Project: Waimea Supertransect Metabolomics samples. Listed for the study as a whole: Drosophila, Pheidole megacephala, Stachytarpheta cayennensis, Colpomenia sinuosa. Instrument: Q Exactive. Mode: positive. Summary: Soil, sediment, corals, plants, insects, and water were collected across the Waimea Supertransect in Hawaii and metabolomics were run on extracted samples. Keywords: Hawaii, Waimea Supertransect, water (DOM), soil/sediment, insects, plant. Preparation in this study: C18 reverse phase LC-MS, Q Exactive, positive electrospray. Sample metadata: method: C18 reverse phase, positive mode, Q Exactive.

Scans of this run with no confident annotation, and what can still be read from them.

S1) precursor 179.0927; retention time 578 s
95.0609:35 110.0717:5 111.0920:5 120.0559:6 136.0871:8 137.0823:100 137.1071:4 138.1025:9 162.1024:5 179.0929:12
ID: Likely formula C8H10N4O ([M+H]+, ion C8H11N4O+). Confidence 0.79.
Peak assignments: m/z 179.0929 C8H11N4O+ (precursor); m/z 111.0920 C6H11N2+ (C2N2O lost); m/z 110.0717 C5H8N3+ (C3H3NO lost); m/z 95.0609 C5H7N2+ (C3H4N2O lost)
Ranked candidates for C8H10N4O [M+H]+: CC(=O)Nc1c(C#N)c(C)nn1C (in silico): 0.11; something else: 0.89

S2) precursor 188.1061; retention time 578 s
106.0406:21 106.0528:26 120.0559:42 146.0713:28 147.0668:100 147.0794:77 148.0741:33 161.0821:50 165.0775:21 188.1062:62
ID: Low-mass fragments fit 146.0713 C8H8N3+. No formula scored well. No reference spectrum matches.

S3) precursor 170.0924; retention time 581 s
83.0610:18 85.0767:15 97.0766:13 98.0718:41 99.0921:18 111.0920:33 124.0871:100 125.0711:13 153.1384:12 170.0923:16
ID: Likely formula C7H11N3O2 ([M+H]+, ion C7H12N3O2+). Confidence 0.78.
Peak assignments: m/z 170.0923 C7H12N3O2+ (precursor); m/z 125.0711 C6H9N2O+ (CH3NO lost); m/z 111.0920 C6H11N2+ (CHNO2 lost); m/z 99.0921 C5H11N2+ (C2HNO2 lost); m/z 98.0718 C4H8N3+ (C3H4O2 lost); m/z 97.0766 C5H9N2+ (C2H3NO2 lost); m/z 85.0767 C4H9N2+ (C3H3NO2 lost); m/z 83.0610 C4H7N2+ (C3H5NO2 lost)

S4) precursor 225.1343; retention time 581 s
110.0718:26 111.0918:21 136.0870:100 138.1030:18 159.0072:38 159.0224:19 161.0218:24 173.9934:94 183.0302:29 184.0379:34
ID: Low-mass fragments fit 111.0918 C6H11N2+. No formula scored well. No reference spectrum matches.

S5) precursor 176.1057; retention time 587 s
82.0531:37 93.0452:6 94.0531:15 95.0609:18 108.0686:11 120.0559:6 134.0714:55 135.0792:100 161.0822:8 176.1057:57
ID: No formula scored well. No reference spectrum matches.

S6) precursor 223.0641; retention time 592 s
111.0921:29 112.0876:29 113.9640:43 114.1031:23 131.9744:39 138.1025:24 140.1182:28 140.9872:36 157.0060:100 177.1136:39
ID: Probably not a sample metabolite as such: iron adduct ion, FeC8H18NONa+. Confidence 0.91.

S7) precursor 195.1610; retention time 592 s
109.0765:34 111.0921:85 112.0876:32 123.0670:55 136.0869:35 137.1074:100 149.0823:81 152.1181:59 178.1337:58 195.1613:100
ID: Likely formula C10H18N4 ([M+H]+, ion C10H19N4+). Confidence 0.79.
Peak assignments: m/z 195.1613 C10H19N4+ (precursor); m/z 178.1337 C10H16N3+ (NH3 lost); m/z 152.1181 C8H14N3+ (C2H5N lost); m/z 137.1074 C8H13N2+ (C2H6N2 lost); m/z 123.0670 C5H7N4+ (C5H12 lost); m/z 112.0876 C5H10N3+ (C5H9N lost); m/z 111.0921 C6H11N2+ (C4H8N2 lost); m/z 109.0765 C6H9N2+ (C4H10N2 lost)

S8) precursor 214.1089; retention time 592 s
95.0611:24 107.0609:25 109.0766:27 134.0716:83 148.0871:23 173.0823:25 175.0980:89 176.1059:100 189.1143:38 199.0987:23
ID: Tentative composition C11H12N5+. The call may need more than this one scan. Confidence 0.79.
Peak assignments: m/z 175.0980 C9H11N4+ (C2HN lost); m/z 173.0823 C9H9N4+ (C2H3N lost); m/z 148.0871 C8H10N3+ (C3H2N2 lost); m/z 109.0766 C6H9N2+ (C5H3N3 lost); m/z 107.0609 C6H7N2+ (C5H5N3 lost); m/z 95.0611 C5H7N2+ (C6H5N3 lost)

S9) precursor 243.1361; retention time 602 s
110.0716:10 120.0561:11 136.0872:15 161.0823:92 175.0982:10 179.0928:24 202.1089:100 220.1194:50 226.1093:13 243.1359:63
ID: Tentative composition C12H15N6+. Another ion of the same compound would help confirm this. Confidence 0.88.
Peak assignments: m/z 243.1359 C12H15N6+ (precursor); m/z 226.1093 C12H12N5+ (NH3 lost); m/z 202.1089 C10H12N5+ (C2H3N lost); m/z 175.0982 C9H11N4+ (C3H4N2 lost); m/z 161.0823 C8H9N4+ (C4H6N2 lost); m/z 110.0716 C5H8N3+ (C7H7N3 lost)

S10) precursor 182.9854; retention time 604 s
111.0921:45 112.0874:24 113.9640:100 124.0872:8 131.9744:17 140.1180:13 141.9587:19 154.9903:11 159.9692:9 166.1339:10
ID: Likely inorganic or metal-containing ion. A better scan would help confirm this. Confidence 0.78.

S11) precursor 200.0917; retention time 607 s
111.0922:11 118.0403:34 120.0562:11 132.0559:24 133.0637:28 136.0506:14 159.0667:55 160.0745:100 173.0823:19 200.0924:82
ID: Tentative composition C10H10N5+. A better scan would help confirm this. Confidence 0.59.
Peak assignments: m/z 200.0924 C10H10N5+ (precursor); m/z 173.0823 C9H9N4+ (HCN lost); m/z 160.0745 C8H8N4+•; m/z 159.0667 C8H7N4+ (C2H3N lost); m/z 133.0637 C7H7N3+•; m/z 132.0559 C7H6N3+ (C3H4N2 lost); m/z 118.0403 C6H4N3+ (C4H6N2 lost)

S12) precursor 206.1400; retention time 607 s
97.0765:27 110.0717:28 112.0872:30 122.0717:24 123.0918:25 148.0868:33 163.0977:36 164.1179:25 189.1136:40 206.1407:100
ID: Ion formula C10H16N5+; adduct and structure open. A better scan would help confirm this. Confidence 0.93.
Peak assignments: m/z 206.1407 C10H16N5+ (precursor); m/z 189.1136 C10H13N4+ (NH3 lost); m/z 164.1179 C9H14N3+ (CH2N2 lost); m/z 163.0977 C8H11N4+ (C2H5N lost); m/z 148.0868 C8H10N3+ (C2H6N2 lost); m/z 123.0918 C7H11N2+ (C3H5N3 lost); m/z 112.0872 C5H10N3+ (C5H6N2 lost); m/z 110.0717 C5H8N3+ (C5H8N2 lost); m/z 97.0765 C5H9N2+ (C5H7N3 lost)

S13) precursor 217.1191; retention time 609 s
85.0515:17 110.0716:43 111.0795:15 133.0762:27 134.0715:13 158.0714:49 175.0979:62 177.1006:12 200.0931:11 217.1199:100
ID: Likely formula C10H12N6 ([M+H]+, ion C10H13N6+). Confidence 0.78.
Peak assignments: m/z 217.1199 C10H13N6+ (precursor); m/z 200.0931 C10H10N5+ (NH3 lost); m/z 177.1006 C8H11N5+•; m/z 175.0979 C9H11N4+ (CH2N2 lost); m/z 158.0714 C9H8N3+ (CH5N3 lost); m/z 133.0762 C8H9N2+ (C2H4N4 lost); m/z 110.0716 C5H8N3+ (C5H5N3 lost)

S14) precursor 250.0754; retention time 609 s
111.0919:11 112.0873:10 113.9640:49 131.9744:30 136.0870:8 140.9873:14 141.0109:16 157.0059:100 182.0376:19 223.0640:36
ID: Probably not a sample metabolite as such: iron adduct ion, FeC9H19N2ONa+. Confidence 0.76.

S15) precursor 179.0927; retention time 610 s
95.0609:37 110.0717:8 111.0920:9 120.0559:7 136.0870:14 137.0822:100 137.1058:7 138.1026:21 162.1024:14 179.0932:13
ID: Likely formula C8H10N4O ([M+H]+, ion C8H11N4O+). Confidence 0.81.
Peak assignments: m/z 179.0932 C8H11N4O+ (precursor); m/z 111.0920 C6H11N2+ (C2N2O lost); m/z 110.0717 C5H8N3+ (C3H3NO lost); m/z 95.0609 C5H7N2+ (C3H4N2O lost)
